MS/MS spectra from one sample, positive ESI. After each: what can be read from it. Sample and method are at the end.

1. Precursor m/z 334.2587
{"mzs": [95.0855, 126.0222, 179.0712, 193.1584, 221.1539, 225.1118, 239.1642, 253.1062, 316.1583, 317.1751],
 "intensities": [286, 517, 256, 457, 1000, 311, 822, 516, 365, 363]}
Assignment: The ion is C17H36NO5+. A better scan would help confirm this. tR 7.2 min.

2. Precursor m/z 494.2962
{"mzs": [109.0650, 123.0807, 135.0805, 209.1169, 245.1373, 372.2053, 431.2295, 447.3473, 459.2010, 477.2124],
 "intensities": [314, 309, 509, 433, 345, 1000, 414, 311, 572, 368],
 "assignment": ["C7H9O+", "C8H11O+", "C9H11O+", "C12H17O3+", "", "", "", "", "", ""]}
Assignment: C23H44NO10+; most likely C23H40O10 as [M+NH4]+. No structure assigned. A better scan would help confirm this. Estimated probability 0.73. tR 7.4 min.

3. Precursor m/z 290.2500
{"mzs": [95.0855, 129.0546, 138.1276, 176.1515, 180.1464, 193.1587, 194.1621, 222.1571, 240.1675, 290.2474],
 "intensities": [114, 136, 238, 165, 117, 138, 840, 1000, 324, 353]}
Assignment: Not annotated. tR 7.2 min.

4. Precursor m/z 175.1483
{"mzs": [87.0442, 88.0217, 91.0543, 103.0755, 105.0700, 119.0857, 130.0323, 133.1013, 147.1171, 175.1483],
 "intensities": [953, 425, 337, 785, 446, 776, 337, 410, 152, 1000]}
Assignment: The ion is C13H19+. tR 7.2 min.

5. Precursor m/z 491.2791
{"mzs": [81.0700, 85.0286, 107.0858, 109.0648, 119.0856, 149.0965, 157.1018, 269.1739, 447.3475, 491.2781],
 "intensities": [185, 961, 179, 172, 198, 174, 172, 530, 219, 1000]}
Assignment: By mass alone: 157.1018 C12H13+, 149.0965 C10H13O+, 119.0856 C9H11+, 109.0648 C7H9O+, 107.0858 C8H11+, 85.0286 C4H5O2+, 81.0700 C6H9+. tR 7.2 min.

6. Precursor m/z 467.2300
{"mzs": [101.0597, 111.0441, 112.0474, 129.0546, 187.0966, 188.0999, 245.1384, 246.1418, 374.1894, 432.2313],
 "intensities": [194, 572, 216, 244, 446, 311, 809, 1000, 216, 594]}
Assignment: By mass alone: 129.0546 C6H9O3+, 111.0441 C6H7O2+, 101.0597 C5H9O2+. tR 7.2 min.

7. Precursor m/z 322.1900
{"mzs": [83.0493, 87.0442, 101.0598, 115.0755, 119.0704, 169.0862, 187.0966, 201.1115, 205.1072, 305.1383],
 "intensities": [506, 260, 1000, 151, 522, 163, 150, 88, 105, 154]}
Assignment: By mass alone: 119.0704 C5H11O3+, 115.0755 C6H11O2+, 101.0598 C5H9O2+, 87.0442 C4H7O2+, 83.0493 C5H7O+. tR 7.1 min.

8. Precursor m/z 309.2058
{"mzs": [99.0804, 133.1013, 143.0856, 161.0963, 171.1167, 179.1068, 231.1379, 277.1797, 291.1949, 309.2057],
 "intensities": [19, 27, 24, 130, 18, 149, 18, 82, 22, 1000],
 "assignment": ["C6H11O+", "C10H13+ loss of C8H16O4", "C11H11+ loss of C7H18O4", "C11H13O+ loss of C7H16O3", "", "C11H15O2+ loss of C7H14O2", "C15H19O2+ loss of C3H10O2", "C17H25O3+ loss of CH4O", "C18H27O3+ loss of H2O", "C18H29O4+ (precursor)"]}
Assignment: Best ion formula, uncertain: C18H29O4+. Estimated probability 0.75. tR 7.1 min.

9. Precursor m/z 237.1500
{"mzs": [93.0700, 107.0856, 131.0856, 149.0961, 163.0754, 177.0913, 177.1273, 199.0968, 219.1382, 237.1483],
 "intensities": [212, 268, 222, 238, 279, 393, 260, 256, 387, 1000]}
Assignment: By mass alone: 149.0961 C10H13O+, 131.0856 C10H11+, 107.0856 C8H11+, 93.0700 C7H9+. tR 7.3 min.

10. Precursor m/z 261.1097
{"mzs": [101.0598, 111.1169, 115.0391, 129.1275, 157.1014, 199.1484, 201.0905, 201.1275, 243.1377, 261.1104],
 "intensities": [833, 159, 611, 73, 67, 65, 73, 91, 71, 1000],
 "assignment": ["C5H9O2+ loss of C8H9NaO2", "C8H15+ loss of C5H3NaO4", "C5H7O3+ loss of C8H11NaO", "", "C12H13+ loss of CH5NaO4", "", "C13H13O2+ loss of H5NaO2", "", "", "C13H18NaO4+ (precursor)"]}
Assignment: C13H18NaO4+; most likely C13H18O4 as [M+Na]+. No structure assigned. A better scan would help confirm this. Estimated probability 0.83. tR 7.4 min.

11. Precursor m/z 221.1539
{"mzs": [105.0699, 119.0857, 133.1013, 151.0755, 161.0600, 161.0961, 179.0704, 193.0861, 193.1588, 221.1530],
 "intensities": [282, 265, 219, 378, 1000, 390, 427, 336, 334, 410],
 "assignment": ["C8H9+ loss of C6H12O2", "C9H11+ loss of C5H10O2", "C10H13+ loss of C4H8O2", "C9H11O2+ loss of C5H10", "", "C11H13O+ loss of C3H8O", "", "", "C13H21O+ loss of CO", "C14H21O2+ (precursor)"]}
Assignment: The ion is C14H21O2+. Estimated probability 1.00. tR 7.3 min.

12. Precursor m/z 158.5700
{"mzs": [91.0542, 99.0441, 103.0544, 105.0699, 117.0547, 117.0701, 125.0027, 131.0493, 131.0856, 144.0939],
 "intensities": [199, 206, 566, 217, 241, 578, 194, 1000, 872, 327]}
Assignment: Unknown. tR 7.3 min.

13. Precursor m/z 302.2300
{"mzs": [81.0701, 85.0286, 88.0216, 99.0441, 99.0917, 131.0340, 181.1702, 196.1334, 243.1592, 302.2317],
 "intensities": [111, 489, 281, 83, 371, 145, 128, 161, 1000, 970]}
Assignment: By mass alone: 99.0917 C5H11N2+, 99.0441 C5H7O2+, 85.0286 C4H5O2+, 81.0701 C6H9+. tR 7.0 min.

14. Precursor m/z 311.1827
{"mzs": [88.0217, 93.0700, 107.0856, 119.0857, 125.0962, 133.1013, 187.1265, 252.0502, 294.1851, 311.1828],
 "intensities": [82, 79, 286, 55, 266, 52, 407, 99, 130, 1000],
 "assignment": ["", "C7H9+", "C8H11+", "C9H11+ loss of C6H17NaO5", "C8H13O+ loss of C7H15NaO4", "C10H13+ loss of C5H15NaO5", "", "", "", "C15H28NaO5+ (precursor)"]}
Assignment: C15H28NaO5+; most likely C15H28O5 as [M+Na]+. No structure assigned. Another ion of the same compound would help confirm this. Estimated probability 0.93. tR 7.0 min.

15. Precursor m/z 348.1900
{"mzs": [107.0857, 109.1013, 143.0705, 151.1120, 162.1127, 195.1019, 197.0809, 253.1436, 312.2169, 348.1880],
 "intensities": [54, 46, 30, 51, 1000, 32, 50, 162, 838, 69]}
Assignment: By mass alone: 162.1127 C7H16NO3+, 151.1120 C10H15O+, 107.0857 C8H11+. tR 6.9 min.

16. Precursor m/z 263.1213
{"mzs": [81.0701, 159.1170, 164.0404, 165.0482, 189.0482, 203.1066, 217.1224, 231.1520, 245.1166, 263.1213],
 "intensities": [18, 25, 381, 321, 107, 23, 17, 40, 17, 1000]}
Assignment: Tentative formulas, best first: C14H19N2OS+, score 0.82. Assuming C14H19N2OS+: assigned ions: 189.0482 C10H9N2S+, 165.0482 C8H9N2S+, 159.1170 C12H15+, 81.0701 C6H9+. tR 7.2 min.

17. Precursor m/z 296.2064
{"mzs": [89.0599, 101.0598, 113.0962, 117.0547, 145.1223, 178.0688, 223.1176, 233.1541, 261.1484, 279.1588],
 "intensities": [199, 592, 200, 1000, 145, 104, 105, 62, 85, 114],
 "assignment": ["C4H9O2+", "C5H9O2+ loss of C8H21NO4", "C7H13O+ loss of C6H17NO5", "C5H9O3+ loss of C8H21NO3", "C8H17O2+ loss of C5H13NO4", "", "C9H19O6+ loss of C4H11N", "", "", ""]}
Assignment: C13H30NO6+; most likely C13H26O6 as [M+NH4]+. No structure assigned. Class: Carboxylic acids and derivatives. Estimated probability 0.90. tR 7.2 min.
Possible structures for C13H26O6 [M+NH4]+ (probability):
methyl 2-[2-[2-(2-butoxyethoxy)ethoxy]ethoxy]acetate, CCCCOCCOCCOCCOCC(=O)OC 0.44
3-[2-[2-(2-butoxyethoxy)ethoxy]ethoxy]propanoic acid, CCCCOCCOCCOCCOCCC(=O)O 0.03
something else 0.53

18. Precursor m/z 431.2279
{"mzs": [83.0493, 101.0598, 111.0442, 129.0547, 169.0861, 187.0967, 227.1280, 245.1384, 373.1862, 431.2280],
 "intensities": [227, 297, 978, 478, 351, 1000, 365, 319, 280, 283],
 "assignment": ["C5H7O+", "C5H9O2+", "C6H7O2+", "C6H9O3+", "C9H13O3+", "C9H15O4+", "C12H19O4+", "C12H21O5+ loss of C9H14O4", "C18H29O8+ loss of C3H6O", "C21H35O9+ (precursor)"]}
Assignment: C21H35O9+; most likely C21H34O9 as [M+H]+. No structure assigned. Estimated probability 0.84. tR 7.3 min.

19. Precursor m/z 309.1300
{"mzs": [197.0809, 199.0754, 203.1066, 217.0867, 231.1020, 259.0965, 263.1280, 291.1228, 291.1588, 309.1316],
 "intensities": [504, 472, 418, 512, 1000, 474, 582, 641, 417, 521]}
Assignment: Unknown. tR 7.3 min.

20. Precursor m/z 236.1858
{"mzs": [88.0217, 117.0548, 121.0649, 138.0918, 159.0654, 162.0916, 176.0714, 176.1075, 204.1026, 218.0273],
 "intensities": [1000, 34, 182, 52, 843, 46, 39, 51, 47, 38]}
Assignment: No confident match or formula. tR 7.0 min.

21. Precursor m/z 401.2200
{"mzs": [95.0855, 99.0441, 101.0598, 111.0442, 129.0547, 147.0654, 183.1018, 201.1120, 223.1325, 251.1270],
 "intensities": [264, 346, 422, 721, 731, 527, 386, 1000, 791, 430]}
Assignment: The ion at 201.1120 would be the monomer if this is a proton-bound dimer. By mass alone: 147.0654 C6H11O4+, 129.0547 C6H9O3+, 111.0442 C6H7O2+, 101.0598 C5H9O2+, 99.0441 C5H7O2+, 95.0855 C7H11+. tR 7.4 min.

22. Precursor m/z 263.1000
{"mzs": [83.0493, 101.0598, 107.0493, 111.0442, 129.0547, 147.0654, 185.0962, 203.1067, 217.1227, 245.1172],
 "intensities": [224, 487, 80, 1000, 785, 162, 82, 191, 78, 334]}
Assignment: By mass alone: 147.0654 C6H11O4+, 129.0547 C6H9O3+, 111.0442 C6H7O2+, 107.0493 C7H7O+, 101.0598 C5H9O2+, 83.0493 C5H7O+. tR 7.4 min.

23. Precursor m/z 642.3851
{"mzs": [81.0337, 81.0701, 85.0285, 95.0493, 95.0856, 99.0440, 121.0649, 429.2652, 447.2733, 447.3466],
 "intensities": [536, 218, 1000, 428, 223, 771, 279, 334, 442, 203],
 "assignment": ["C5H5O+", "C6H9+", "C4H5O2+", "C6H7O+", "C7H11+", "C5H7O2+", "C8H9O+", "", "C26H39O6+ loss of C7H17NO5", "C28H47O4+ loss of C5H9NO7"]}
Assignment: Best ion formula, uncertain: C33H56NO11+. Estimated probability 0.79. tR 7.3 min.

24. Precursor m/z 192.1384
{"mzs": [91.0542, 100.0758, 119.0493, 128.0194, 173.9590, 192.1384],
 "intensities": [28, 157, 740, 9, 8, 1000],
 "assignment": ["", "C5H10NO+ loss of C7H8", "C8H7O+ loss of C4H11N", "", "", "C12H18NO+ (precursor)"]}
Assignment: Tentatively DEET, CCN(CC)C(=O)c1cccc(C)c1 (C12H17NO, [M+H]+). Class: Benzene and substituted derivatives. Estimated probability 0.52. tR 7.4 min.
Possible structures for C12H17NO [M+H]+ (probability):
DEET, CCN(CC)C(=O)c1cccc(C)c1 0.52
something else 0.48

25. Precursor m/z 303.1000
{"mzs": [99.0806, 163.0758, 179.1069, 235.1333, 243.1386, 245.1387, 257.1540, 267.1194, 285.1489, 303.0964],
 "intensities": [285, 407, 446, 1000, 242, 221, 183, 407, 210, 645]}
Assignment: By mass alone: 99.0806 C6H11O+. tR 7.4 min.

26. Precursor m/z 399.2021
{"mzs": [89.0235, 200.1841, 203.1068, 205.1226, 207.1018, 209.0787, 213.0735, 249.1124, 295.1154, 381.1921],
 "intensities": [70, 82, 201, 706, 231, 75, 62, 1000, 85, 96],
 "assignment": ["C3H5O3+", "", "C13H15O2+ loss of C7H16O6", "C13H17O2+ loss of C7H14O6", "C12H15O3+ loss of C8H16O5", "", "", "C14H17O4+ loss of C6H14O4", "", "C20H29O7+ loss of H2O"]}
Assignment: Best ion formula, uncertain: C20H31O8+. Another ion of the same compound would help confirm this. Estimated probability 0.59. tR 7.5 min.

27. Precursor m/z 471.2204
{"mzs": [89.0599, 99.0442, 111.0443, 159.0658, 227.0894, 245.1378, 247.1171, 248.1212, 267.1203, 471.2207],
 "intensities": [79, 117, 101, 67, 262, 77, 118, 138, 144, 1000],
 "assignment": ["C4H9O2+", "C5H7O2+", "C6H7O2+", "C7H11O4+", "C9H16NaO5+", "C12H21O5+", "C11H19O6+", "", "C12H20NaO5+", "C21H36NaO10+ (precursor)"]}
Assignment: C21H36NaO10+; most likely C21H36O10 as [M+Na]+. No structure assigned. A better scan would help confirm this. Estimated probability 0.87. tR 7.4 min.

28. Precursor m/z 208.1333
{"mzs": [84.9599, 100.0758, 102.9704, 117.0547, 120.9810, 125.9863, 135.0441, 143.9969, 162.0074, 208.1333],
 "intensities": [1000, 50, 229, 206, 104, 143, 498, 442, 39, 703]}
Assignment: Best ion formula, uncertain: C12H18NO2+. Another ion of the same compound would help confirm this. Much of the strong signal is not assigned to this ion. tR 7.3 min.

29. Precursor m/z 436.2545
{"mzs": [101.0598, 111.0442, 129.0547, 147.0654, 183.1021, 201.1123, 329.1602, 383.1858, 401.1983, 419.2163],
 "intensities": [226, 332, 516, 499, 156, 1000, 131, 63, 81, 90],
 "assignment": ["C5H9O2+", "C6H7O2+", "C6H9O3+", "C6H11O4+", "C10H15O3+", "C10H17O4+", "", "", "", ""]}
Assignment: [M+NH4]+ of C20H34O9, probably (AA-BD)2 linear, O=C(O)CCCCC(=O)OCCCCOC(=O)CCCCC(=O)OCCCCO. Class: Hydroxy acids and derivatives. Estimated probability 0.78. tR 7.4 min.
Possible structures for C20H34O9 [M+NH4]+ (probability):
(AA-BD)2 linear, O=C(O)CCCCC(=O)OCCCCOC(=O)CCCCC(=O)OCCCCO 0.78
something else 0.22

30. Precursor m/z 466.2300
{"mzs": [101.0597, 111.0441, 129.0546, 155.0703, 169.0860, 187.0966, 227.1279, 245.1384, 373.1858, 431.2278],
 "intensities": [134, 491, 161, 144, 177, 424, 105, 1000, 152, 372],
 "assignment": ["C5H9O2+", "C6H7O2+", "C6H9O3+", "C8H11O3+", "C9H13O3+", "C9H15O4+", "C12H19O4+", "C12H21O5+", "C18H29O8+ loss of C2H7NO3", ""]}
Assignment: Best ion formula, uncertain: C20H36NO11+. Estimated probability 0.68. tR 7.2 min.
Possible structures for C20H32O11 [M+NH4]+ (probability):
CC(O)CC(=O)OC(C)CC(=O)OC(C)CC(=O)OC(C)CC(=O)OC(C)CC(=O)O 0.36
something else 0.64

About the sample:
Source given for the study: environmental samples
MS platform: Q Exactive
Setting: coral reef, Moorea
Material: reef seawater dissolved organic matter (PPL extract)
Extract: solid-phase extraction (PPL)
Project: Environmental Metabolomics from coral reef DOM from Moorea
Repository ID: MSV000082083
